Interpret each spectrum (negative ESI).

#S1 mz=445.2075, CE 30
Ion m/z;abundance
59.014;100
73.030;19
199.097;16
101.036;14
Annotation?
Ion formula probably C21H33O10-. Confidence 0.84. The spectrum may be mixed. Retention time: 12.4 min.
Fragment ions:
  59.014 C2H3O2-
  73.030 C3H5O2-
  199.097 C10H15O4-

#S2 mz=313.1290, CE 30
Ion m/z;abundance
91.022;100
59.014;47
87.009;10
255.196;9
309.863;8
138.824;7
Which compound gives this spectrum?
Ion formula probably C15H21O7-. This scan alone may not settle the call. Much of the strong signal is not assigned to this ion. The spectrum may be mixed. Retention time: 12.5 min.

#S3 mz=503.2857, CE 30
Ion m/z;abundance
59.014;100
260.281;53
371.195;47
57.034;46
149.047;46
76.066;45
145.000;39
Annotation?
Ion formula probably C25H43O10-. This ion alone may not settle the call. The spectrum may be mixed. Retention time: 12.4 min.

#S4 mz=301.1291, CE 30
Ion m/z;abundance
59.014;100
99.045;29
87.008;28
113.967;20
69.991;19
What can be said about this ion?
Ion formula probably C14H21O7-. Confidence 0.85. The spectrum may be mixed. Retention time: 12.4 min.
Fragment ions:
  59.014 C2H3O2-
  87.008 C3H3O3-
  99.045 C5H7O2-

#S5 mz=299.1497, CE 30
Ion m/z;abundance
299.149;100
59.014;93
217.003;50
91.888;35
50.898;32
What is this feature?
Ion formula probably C15H23O6-. This scan alone may not settle the call. The spectrum may be mixed. Retention time: 12.4 min.

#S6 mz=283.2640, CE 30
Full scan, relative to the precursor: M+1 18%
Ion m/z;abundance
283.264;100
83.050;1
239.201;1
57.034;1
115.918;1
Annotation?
C18H35O2-; most likely C18H36O2 as [M-H]-. No structure assigned. Confidence 0.75. Retention time: 12.4 min.
Fragment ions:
  57.034 C3H5O-
  83.050 C5H7O-
  239.201 C15H27O2-
  283.264 C18H35O2- precursor

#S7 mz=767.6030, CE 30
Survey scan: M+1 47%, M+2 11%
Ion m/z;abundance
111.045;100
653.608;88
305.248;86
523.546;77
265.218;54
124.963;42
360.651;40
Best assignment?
Ion formula probably C45H83O9-. Confidence 0.65. Retention time: 12.4 min.
Fragment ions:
  111.045 C6H7O2-
  305.248 C20H33O2-
  523.546 C35H71O2-
  653.608 C41H81O5-

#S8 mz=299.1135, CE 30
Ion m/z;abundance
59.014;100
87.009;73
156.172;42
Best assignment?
Ion formula probably C14H19O7-. Confidence 0.74. The spectrum may be mixed. Retention time: 12.4 min.
Fragment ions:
  59.014 C2H3O2-
  87.009 C3H3O3-

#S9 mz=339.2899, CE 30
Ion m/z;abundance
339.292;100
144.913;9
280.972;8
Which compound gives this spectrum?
Ion formula C21H39O3-; adduct and structure open. This scan alone may not settle the call. The spectrum may be mixed. Retention time: 12.4 min.

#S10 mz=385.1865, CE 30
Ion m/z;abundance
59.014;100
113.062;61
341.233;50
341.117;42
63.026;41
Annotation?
Ion formula probably C19H29O8-. This scan alone may not settle the call. Confidence 0.73. The spectrum may be mixed. Retention time: 12.4 min.
Fragment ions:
  59.014 C2H3O2-
  113.062 C6H9O2-

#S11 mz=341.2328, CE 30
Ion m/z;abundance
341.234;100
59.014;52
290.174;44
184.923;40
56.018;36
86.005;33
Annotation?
Ion formula probably C19H33O5-. Much of the strong signal is not assigned to this ion. The spectrum may be mixed. Retention time: 12.4 min.

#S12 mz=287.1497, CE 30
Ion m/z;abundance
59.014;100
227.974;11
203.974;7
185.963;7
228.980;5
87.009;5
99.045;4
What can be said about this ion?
Ion formula probably C14H23O6-. Confidence 0.57. The spectrum may be mixed. Retention time: 12.5 min.
Fragment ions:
  59.014 C2H3O2-
  87.009 C3H3O3-

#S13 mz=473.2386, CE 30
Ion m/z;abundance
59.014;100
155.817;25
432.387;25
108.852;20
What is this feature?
Ion formula probably C23H37O10-. This scan alone may not settle the call. Confidence 0.69. The spectrum may be mixed. Retention time: 12.4 min.
Fragment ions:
  59.014 C2H3O2-

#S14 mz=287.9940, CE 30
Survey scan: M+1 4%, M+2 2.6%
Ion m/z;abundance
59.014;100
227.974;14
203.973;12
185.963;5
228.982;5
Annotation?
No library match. Tentative formulas, best first: C8H8N3O5P2-, score 0.57; C6H11NO8PS-, score 0.24. The first would be C8H9N3O5P2 as [M-H]-. If C8H8N3O5P2-: fragments: 227.974 C6H4N3O3P2-, 203.973 C4H4N3O3P2-, 59.014 C2H3O2-. Mass differences fit C2H4O2 to 227.974. Retention time: 12.4 min.

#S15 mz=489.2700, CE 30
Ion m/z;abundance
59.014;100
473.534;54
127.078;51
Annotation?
Ion formula probably C24H41O10-. This scan alone may not settle the call. The spectrum may be mixed. Retention time: 12.4 min.

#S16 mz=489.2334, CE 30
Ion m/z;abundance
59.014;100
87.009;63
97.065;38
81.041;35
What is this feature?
Ion formula probably C23H37O11-. This ion alone may not settle the call. Confidence 0.69. The spectrum may be mixed. Retention time: 12.5 min.
Fragment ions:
  59.014 C2H3O2-
  87.009 C3H3O3-
  97.065 C6H9O-

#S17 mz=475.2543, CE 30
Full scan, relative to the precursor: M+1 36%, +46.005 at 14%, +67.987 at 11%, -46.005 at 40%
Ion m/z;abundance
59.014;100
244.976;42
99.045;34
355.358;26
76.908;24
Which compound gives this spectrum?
Ion formula C23H39O10-; adduct and structure open. This scan alone may not settle the call. Confidence 0.92. Retention time: 12.4 min.
Fragment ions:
  59.014 C2H3O2-
  99.045 C5H7O2-

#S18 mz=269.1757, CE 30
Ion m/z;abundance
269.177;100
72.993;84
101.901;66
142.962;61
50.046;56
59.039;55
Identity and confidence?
Ion formula probably C15H25O4-. The spectrum may be mixed. Retention time: 12.4 min.

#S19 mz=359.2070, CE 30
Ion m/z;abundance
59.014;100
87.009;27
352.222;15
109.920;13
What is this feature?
Ion formula probably C18H31O7-. Confidence 0.90. The spectrum may be mixed. Retention time: 12.4 min.
Fragment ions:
  59.014 C2H3O2-
  87.009 C3H3O3-

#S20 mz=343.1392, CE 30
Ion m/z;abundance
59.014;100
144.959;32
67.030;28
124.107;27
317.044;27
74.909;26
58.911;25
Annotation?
Ion formula C16H23O8-; adduct and structure open. This scan alone may not settle the call. Much of the strong signal is not assigned to this ion. The spectrum may be mixed. Retention time: 12.5 min.

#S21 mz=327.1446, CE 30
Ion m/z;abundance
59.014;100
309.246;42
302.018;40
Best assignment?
Ion formula probably C16H23O7-. Confidence 0.64. The spectrum may be mixed. Retention time: 12.4 min.
Fragment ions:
  59.014 C2H3O2-

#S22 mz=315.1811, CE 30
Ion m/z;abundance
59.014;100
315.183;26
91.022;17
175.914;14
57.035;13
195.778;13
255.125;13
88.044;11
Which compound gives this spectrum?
Ion formula C16H27O6-; adduct and structure open. This scan alone may not settle the call. Confidence 0.97. The spectrum may be mixed. Retention time: 12.4 min.
Fragment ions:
  57.035 C3H5O-
  59.014 C2H3O2-
  315.183 C16H27O6- precursor

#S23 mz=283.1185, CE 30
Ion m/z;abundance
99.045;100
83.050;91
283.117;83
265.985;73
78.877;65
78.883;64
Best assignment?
Ion formula probably C14H19O6-. The spectrum may be mixed. Retention time: 12.4 min.

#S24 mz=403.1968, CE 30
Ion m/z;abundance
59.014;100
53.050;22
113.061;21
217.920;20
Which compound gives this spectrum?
Ion formula probably C19H31O9-. Confidence 0.87. The spectrum may be mixed. Retention time: 12.4 min.
Fragment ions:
  59.014 C2H3O2-
  113.061 C6H9O2-

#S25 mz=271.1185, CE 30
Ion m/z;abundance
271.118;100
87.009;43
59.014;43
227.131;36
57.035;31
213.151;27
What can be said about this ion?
Ion formula probably C13H19O6-. Confidence 0.64. The spectrum may be mixed. Retention time: 12.5 min.
Fragment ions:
  57.035 C3H5O-
  59.014 C2H3O2-
  87.009 C3H3O3-
  271.118 C13H19O6- precursor

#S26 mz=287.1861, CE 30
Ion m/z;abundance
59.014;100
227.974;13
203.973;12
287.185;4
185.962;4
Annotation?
Ion formula probably C15H27O5-. This ion alone may not settle the call. Confidence 0.79. The spectrum may be mixed. Retention time: 12.4 min.
Fragment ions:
  59.014 C2H3O2-
  287.185 C15H27O5- precursor

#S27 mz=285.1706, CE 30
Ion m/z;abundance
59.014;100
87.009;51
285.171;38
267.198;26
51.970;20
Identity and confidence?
Ion formula probably C15H25O5-. Confidence 0.62. The spectrum may be mixed. Retention time: 12.4 min.
Fragment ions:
  59.014 C2H3O2-
  87.009 C3H3O3-
  285.171 C15H25O5- precursor

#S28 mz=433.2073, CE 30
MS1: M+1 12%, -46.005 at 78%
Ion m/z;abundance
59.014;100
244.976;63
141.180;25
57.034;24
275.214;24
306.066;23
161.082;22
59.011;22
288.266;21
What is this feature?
Ion formula probably C20H33O10-. This scan alone may not settle the call. Much of the strong signal is not assigned to this ion. Retention time: 12.4 min.

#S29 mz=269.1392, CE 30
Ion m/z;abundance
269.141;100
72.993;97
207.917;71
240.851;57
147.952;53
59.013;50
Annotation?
Ion formula probably C14H21O5-. The spectrum may be mixed. Retention time: 12.4 min.

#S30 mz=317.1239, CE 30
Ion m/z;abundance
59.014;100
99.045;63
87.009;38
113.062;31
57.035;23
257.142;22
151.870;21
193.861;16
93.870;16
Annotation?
Ion formula probably C14H21O8-. Confidence 0.57. The spectrum may be mixed. Retention time: 12.4 min.
Fragment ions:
  57.035 C3H5O-
  59.014 C2H3O2-
  87.009 C3H3O3-
  99.045 C5H7O2-
  113.062 C6H9O2-

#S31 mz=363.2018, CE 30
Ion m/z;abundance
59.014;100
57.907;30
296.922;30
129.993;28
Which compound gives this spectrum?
Ion formula probably C17H31O8-. Confidence 0.75. The spectrum may be mixed. Retention time: 12.5 min.
Fragment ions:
  59.014 C2H3O2-

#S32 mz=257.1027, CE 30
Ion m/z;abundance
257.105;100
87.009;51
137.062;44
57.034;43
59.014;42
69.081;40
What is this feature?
Ion formula probably C12H17O6-. Confidence 0.90. The spectrum may be mixed. Retention time: 12.4 min.
Fragment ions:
  57.034 C3H5O-
  59.014 C2H3O2-
  87.009 C3H3O3-
  257.105 C12H17O6- precursor

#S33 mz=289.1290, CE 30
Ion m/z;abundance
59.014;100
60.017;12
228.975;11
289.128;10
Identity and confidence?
Ion formula C13H21O7-; adduct and structure open. This scan alone may not settle the call. Confidence 0.93. The spectrum may be mixed. Retention time: 12.5 min.
Fragment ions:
  59.014 C2H3O2-
  289.128 C13H21O7- precursor

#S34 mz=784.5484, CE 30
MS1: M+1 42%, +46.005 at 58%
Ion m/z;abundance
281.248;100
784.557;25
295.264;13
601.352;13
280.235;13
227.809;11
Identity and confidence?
C43H79NO9P-; most likely C43H80NO9P as [M-H]-. No structure assigned. Class: Glycerophospholipids. Confidence 0.72. Retention time: 12.5 min.
Fragment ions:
  281.248 C18H33O2-
  295.264 C19H35O2-
  601.352 C31H54O9P-
  784.557 C43H79NO9P- precursor
Structure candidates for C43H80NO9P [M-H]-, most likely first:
  0.18 CCCCCCCCC=CCCCCCCCC(=O)OCC(COP(=O)(O)OCCNC(C)=O)OC(=O)CCCCCCCC=CCCCCCCCC
  0.06 CCCCCCCCC=CCCCCCCCC(=O)OCC(COP(=O)(O)OCC(N)C(C)=O)OC(=O)CCCCCCCC=CCCCCCCCC
  0.76 other

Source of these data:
Organism: Caenorhabditis elegans
Instrument: Thermo Orbitrap ID-X Tribrid
Study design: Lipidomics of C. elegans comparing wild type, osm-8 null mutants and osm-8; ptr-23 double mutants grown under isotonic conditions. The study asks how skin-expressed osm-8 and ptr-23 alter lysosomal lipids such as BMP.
Sample: method: negative mode lipidomics, C18; genotype: osm-8(dr170) ptr-23(dr180) double mutant; medium: NGM plates with OP50, 51 mM NaCl; material: whole worms (day 1 adults); time: day 1 adult
Title: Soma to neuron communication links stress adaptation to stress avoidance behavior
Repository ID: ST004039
